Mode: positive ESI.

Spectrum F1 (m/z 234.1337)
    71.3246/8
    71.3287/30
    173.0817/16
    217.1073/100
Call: Ion formula C10H20NO5+; adduct and structure open. Confidence 0.98. Elutes at 425 s.
Peaks: 217.1073 = C10H17O5+ (loss of NH3); 173.0817 = C8H13O4+ (loss of C2H7NO)
Candidates for C10H16O5 [M+NH4]+, with the chance of each: 0.13 Lactone G (AA-DEG), O=C1CCCCC(=O)OCCOCCO1; 0.87 other

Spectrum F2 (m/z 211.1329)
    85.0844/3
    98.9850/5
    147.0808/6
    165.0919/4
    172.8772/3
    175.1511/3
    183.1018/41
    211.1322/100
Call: Ion C12H19O3+, likely [M+H]+ of C12H18O3; structure open. Confidence 0.71. Elutes at 495 s.
Peaks: 211.1322 = C12H19O3+ (precursor); 183.1018 = C10H15O3+ (loss of C2H4); 165.0919 = C10H13O2+ (loss of C2H6O); 147.0808 = C10H11O+ (loss of C2H8O2)

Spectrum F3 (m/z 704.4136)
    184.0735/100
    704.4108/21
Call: Tentative formulas, best first: C40H59NNaO8+, score 0.10. Elutes at 500 s.

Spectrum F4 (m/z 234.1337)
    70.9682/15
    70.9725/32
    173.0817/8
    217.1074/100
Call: Ion C10H20NO5+, likely [M+NH4]+ of C10H16O5; structure open. Confidence 0.78. Elutes at 509 s.
Peaks: 217.1074 = C10H17O5+ (loss of NH3); 173.0817 = C8H13O4+ (loss of C2H7NO)
Candidates for C10H16O5 [M+NH4]+, with the chance of each: 0.06 Lactone G (AA-DEG), O=C1CCCCC(=O)OCCOCCO1; 0.04 1,4,7,10,13-pentaoxacyclopentadec-14-yne, C1#COCCOCCOCCOCCO1; 0.03 CC1OC2OC(C)C3OC(C)OC3C2O1; 0.87 other

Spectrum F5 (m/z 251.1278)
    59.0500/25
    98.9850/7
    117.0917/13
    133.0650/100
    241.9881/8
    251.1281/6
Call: Tentative formulas, best first: C14H19O4+, score 0.56. Top candidate: [M+H]+ of C14H18O4. If C14H19O4+: fragments: 133.0650 C9H9O+, 117.0917 C6H13O2+, 59.0500 C3H7O+. Elutes at 510 s.

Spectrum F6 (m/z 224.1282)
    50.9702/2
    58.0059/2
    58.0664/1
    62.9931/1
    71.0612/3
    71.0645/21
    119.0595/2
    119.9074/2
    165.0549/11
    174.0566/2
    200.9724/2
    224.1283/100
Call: Ion formula C12H18NO3+; adduct and structure open. A better scan would help confirm this. Elutes at 513 s.

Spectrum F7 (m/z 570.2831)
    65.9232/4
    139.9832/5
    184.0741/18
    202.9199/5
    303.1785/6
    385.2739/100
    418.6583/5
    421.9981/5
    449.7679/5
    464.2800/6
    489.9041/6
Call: Probably LPS 22:6, C28H44NO9P, as [M+H]+. Confidence 0.71. Elutes at 524 s.
Peaks: 385.2739 = C25H37O3+

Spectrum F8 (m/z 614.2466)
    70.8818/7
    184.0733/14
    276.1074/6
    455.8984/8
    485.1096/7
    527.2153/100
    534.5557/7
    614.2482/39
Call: Tentative formulas, best first: C32H37N3NaO8+, score 0.12. Elutes at 537 s.

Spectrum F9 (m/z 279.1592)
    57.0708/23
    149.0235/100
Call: Tentatively Dibutyl phthalate, CCCCOC(=O)c1ccccc1C(=O)OCCCC or a related isomer (C16H22O4, [M+H]+). Class: Benzene and substituted derivatives. Confidence 0.55. Elutes at 560 s.
Peaks: 149.0235 = C8H5O3+; 57.0708 = C4H9+
Candidates for C16H22O4 [M+H]+, with the chance of each: 0.55 Dibutyl phthalate, CCCCOC(=O)c1ccccc1C(=O)OCCCC; 0.11 Diisobutyl phthalate, CC(C)COC(=O)c1ccccc1C(=O)OCC(C)C; 0.34 other

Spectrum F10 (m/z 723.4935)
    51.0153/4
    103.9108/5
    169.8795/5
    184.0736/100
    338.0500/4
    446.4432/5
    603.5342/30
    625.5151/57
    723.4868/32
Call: Tentative formulas, best first: C39H73NaO8P+, score 0.32. Neutral losses: H3PO4 to 625.5151. Elutes at 582 s.

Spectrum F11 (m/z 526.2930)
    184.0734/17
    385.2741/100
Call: Ion formula probably C27H45NO7P+. Class: Glycerophospholipids. Confidence 0.86. Elutes at 583 s.
Peaks: 385.2741 = C25H37O3+

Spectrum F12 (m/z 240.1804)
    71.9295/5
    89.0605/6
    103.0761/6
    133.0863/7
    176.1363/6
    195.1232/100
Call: Ion C10H26NO5+, likely [M+NH4]+ of C10H22O5; structure open. Class: Organooxygen compounds. Confidence 0.78. Elutes at 590 s.
Peaks: 195.1232 = C8H19O5+ (loss of C2H7N); 103.0761 = C5H11O2+; 89.0605 = C4H9O2+
Candidates for C10H22O5 [M+NH4]+, with the chance of each: 0.36 3,6,9,12-Tetraoxatetradecan-1-ol, CCOCCOCCOCCOCCO; 0.64 other

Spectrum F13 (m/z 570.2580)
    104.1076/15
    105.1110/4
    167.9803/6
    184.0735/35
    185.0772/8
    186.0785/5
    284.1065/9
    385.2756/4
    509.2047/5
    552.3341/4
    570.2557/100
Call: Tentative formulas, best first: C31H37N3NaO6+, score 0.08. Small ions: 104.1076 C5H14NO+. Commonly read as 104.1076 (choline), though other structures fit. Elutes at 592 s.

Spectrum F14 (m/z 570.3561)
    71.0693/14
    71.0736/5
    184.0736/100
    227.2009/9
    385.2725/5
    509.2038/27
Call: Ion C30H53NO7P+, likely [M+H]+ of C30H52NO7P; structure open. Confidence 0.82. Elutes at 610 s.
Peaks: 227.2009 = C14H27O2+

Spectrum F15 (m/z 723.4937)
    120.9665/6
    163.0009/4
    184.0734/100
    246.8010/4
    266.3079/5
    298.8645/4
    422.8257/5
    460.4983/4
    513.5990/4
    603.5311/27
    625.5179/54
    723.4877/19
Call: Tentative formulas, best first: C39H73NaO8P+, score 0.31. Neutral losses: H3PO4 to 625.5179. Elutes at 617 s.

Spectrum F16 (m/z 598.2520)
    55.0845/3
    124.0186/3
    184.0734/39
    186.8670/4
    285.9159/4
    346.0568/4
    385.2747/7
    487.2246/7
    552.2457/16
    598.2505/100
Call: Tentative formulas, best first: C23H47NNaO11P2+, score 0.22. Neutral losses: CH2O2 to 552.2457. Elutes at 618 s.

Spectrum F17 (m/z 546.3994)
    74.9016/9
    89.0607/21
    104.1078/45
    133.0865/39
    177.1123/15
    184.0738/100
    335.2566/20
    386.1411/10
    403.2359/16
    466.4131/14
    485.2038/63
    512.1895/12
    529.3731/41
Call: Neutral losses: NH3 to 529.3731. Small ions: 133.0865 C6H13O3+, 104.1078 C5H14NO+. Commonly read as 133.0865 (polyethylene glycol unit), 104.1078 (choline), though other structures fit. Elutes at 619 s.

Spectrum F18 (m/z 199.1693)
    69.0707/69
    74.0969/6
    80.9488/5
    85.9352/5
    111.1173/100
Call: Ion C12H23O2+, likely [M+H]+ of C12H22O2; structure open. Confidence 0.78. Elutes at 621 s.
Peaks: 111.1173 = C8H15+ (loss of C4H8O2); 69.0707 = C5H9+
Candidates for C12H22O2 [M+H]+, with the chance of each: 0.33 1-Octen-3-yl butyrate, C=CC(CCCCC)OC(=O)CCC; 0.67 other

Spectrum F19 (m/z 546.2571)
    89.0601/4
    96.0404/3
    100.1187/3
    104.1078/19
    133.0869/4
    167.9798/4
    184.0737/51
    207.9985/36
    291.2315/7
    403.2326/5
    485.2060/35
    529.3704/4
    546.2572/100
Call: Tentative formulas, best first: C29H37N3NaO6+, score 0.13. Small ions: 104.1078 C5H14NO+, 89.0601 C4H9O2+. Commonly read as 104.1078 (choline), though other structures fit. Elutes at 622 s.

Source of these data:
Source: Mus musculus
MS platform: Q Exactive
Study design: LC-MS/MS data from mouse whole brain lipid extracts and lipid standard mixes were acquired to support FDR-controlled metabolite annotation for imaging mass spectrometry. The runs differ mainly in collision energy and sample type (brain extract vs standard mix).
Sample metadata: genotype: wild type; extract: chloroform lipid extract, 3x diluted; material: whole brain
Data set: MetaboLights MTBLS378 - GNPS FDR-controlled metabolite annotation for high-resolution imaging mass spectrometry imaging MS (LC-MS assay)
